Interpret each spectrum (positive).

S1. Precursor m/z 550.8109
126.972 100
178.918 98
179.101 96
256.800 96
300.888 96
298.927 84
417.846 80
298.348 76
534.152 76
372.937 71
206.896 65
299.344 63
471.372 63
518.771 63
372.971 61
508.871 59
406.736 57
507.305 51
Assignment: Reads as inorganic or metal-containing ion. RT 7.8 min.

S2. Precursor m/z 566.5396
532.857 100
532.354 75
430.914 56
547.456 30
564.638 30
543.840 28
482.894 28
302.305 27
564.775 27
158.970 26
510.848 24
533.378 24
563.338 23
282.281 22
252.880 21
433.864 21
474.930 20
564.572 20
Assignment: Reads as inorganic or metal-containing ion. RT 8.5 min.

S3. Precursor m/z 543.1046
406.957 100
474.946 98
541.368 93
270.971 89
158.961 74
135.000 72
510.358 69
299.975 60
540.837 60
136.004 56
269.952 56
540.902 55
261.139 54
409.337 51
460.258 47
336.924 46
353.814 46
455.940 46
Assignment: Reads as inorganic or metal-containing ion. RT 8.9 min.

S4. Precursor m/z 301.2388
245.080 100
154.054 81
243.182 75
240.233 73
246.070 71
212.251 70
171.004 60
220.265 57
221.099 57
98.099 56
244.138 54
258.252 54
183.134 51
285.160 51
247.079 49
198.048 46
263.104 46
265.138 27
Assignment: Best ion formula, uncertain: C17H33O4+. A better scan would help confirm this. RT 6.4 min.

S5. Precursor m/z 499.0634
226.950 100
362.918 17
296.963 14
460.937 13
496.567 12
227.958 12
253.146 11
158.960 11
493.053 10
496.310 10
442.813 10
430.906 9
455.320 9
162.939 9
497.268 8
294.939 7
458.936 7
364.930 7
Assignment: Reads as inorganic or metal-containing ion. RT 9.4 min.

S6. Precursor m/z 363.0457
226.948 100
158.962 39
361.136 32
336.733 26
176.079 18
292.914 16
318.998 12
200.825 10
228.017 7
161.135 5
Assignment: Reads as inorganic or metal-containing ion. RT 9.8 min.

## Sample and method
Source given for the study: Homo sapiens
MS platform: maXis
Preparation in this study: Moist swabs (50% ethanol), extracted in ethanol-water (1:1); reverse-phase C18 LC, ESI positive, Bruker maXis Impact MS/MS.
Study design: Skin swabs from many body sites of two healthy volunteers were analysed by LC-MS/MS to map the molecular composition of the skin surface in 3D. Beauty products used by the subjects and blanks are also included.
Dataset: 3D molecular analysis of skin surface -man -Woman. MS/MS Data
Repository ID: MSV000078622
